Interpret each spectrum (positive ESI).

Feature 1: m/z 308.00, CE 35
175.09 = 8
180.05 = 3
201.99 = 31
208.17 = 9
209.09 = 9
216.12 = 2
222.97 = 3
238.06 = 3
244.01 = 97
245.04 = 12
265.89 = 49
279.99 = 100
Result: Likely inorganic or metal-containing ion. This scan alone may not settle the call. Elutes at 1.3 min.

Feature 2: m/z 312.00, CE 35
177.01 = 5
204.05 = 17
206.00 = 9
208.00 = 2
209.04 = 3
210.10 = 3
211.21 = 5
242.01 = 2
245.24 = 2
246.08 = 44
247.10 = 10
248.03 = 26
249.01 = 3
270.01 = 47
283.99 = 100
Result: Likely inorganic or metal-containing ion. This scan alone may not settle the call. Elutes at 1.3 min.

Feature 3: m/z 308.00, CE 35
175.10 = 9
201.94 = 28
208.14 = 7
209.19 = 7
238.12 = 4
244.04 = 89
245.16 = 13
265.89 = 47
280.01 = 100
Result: Likely inorganic or metal-containing ion. This scan alone may not settle the call. Elutes at 1.3 min.

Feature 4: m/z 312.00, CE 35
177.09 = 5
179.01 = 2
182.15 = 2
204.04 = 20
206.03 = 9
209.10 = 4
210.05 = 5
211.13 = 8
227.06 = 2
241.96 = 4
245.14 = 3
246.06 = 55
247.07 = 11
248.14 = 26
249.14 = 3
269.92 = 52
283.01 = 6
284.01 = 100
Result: Likely inorganic or metal-containing ion. This scan alone may not settle the call. Elutes at 1.4 min.

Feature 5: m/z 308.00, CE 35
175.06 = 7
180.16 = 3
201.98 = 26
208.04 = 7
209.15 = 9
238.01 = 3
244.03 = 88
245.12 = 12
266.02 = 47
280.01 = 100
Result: Likely inorganic or metal-containing ion. This scan alone may not settle the call. Elutes at 1.4 min.

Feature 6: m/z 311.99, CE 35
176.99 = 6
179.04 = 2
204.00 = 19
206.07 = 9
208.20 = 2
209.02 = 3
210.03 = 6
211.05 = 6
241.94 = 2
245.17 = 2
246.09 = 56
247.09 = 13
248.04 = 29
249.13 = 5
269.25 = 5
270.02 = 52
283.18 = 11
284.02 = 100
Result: Likely inorganic or metal-containing ion. This scan alone may not settle the call. Elutes at 1.4 min.

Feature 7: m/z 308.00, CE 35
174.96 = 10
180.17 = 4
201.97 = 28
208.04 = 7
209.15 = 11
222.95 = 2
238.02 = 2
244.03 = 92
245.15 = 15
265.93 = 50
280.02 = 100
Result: Likely inorganic or metal-containing ion. This scan alone may not settle the call. Elutes at 1.4 min.

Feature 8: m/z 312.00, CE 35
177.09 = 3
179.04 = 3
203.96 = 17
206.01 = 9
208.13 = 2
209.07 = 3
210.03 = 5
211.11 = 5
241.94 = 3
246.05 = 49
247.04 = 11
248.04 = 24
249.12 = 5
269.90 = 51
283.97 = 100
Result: Likely inorganic or metal-containing ion. This scan alone may not settle the call. Elutes at 1.4 min.

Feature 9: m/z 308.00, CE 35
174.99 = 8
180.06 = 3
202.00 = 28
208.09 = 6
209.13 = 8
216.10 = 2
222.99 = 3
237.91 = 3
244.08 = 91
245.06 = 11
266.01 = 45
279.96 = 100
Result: Likely inorganic or metal-containing ion. This scan alone may not settle the call. Elutes at 1.4 min.

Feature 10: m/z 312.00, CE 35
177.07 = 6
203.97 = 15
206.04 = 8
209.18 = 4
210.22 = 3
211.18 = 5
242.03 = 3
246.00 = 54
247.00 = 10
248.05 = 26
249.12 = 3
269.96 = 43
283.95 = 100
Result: Likely inorganic or metal-containing ion. This scan alone may not settle the call. Elutes at 1.4 min.

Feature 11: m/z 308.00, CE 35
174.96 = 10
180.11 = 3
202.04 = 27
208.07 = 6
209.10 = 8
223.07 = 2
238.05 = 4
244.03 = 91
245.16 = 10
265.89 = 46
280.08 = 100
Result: Likely inorganic or metal-containing ion. This scan alone may not settle the call. Elutes at 1.4 min.

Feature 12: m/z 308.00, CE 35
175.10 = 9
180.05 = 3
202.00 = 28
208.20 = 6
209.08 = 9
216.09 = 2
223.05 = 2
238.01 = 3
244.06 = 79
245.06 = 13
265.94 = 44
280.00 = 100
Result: Likely inorganic or metal-containing ion. This scan alone may not settle the call. Elutes at 1.5 min.

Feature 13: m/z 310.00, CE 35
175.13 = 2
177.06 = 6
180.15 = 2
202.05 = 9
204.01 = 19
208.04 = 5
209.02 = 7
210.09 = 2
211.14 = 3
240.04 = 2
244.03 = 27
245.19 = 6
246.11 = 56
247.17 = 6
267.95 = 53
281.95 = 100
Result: Likely inorganic or metal-containing ion. This scan alone may not settle the call. Elutes at 1.5 min.

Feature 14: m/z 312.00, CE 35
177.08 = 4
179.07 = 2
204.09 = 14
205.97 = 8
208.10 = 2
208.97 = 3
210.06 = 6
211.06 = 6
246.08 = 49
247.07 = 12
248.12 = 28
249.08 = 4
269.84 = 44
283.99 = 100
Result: Likely inorganic or metal-containing ion. This scan alone may not settle the call. Elutes at 1.5 min.

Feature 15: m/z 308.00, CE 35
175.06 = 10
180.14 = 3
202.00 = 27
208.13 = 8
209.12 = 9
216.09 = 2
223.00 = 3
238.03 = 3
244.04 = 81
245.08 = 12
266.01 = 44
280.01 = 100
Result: Likely inorganic or metal-containing ion. This scan alone may not settle the call. Elutes at 1.5 min.

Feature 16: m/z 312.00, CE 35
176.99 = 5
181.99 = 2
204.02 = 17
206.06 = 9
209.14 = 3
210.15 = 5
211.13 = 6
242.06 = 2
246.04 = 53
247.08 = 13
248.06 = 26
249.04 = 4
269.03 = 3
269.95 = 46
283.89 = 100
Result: Likely inorganic or metal-containing ion. This scan alone may not settle the call. Elutes at 1.5 min.

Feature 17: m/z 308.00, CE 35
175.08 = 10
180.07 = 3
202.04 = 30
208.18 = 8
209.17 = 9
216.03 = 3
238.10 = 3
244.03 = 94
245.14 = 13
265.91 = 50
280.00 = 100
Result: Probably not a sample metabolite as such: copper adduct ion, CuC4H16NO9Na+. Elutes at 1.5 min.

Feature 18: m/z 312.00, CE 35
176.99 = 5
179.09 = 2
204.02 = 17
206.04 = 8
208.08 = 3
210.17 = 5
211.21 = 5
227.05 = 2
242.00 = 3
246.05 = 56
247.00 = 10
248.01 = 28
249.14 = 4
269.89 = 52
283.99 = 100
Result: Likely inorganic or metal-containing ion. This scan alone may not settle the call. Elutes at 1.5 min.

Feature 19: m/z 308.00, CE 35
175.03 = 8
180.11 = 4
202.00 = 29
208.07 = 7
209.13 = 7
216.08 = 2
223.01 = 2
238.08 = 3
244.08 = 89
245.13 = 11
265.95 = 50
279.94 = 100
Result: Likely inorganic or metal-containing ion. This scan alone may not settle the call. Elutes at 1.5 min.

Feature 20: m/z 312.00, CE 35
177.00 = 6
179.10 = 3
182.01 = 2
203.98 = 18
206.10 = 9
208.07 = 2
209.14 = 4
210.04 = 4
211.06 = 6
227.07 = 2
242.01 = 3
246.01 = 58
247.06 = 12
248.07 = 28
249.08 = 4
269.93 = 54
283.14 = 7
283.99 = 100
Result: Likely inorganic or metal-containing ion. This scan alone may not settle the call. Elutes at 1.5 min.

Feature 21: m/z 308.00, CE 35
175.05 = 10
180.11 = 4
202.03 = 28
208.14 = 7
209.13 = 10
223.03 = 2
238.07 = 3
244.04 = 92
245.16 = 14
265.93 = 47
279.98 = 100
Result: Likely inorganic or metal-containing ion. Elutes at 1.6 min.

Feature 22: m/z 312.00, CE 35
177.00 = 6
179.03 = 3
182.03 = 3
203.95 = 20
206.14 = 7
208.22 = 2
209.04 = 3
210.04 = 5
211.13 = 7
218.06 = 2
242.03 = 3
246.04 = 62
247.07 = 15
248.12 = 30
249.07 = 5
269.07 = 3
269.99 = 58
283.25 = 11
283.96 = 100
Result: Likely inorganic or metal-containing ion. This scan alone may not settle the call. Elutes at 1.6 min.

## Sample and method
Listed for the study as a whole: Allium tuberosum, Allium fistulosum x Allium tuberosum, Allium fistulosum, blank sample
Mass spectrometer: LTQ-FT (Thermo Fisher Scientific)
Sample: organism: Allium fistulosum; tissue: leaf; cultivar: Nissatonegi
Project: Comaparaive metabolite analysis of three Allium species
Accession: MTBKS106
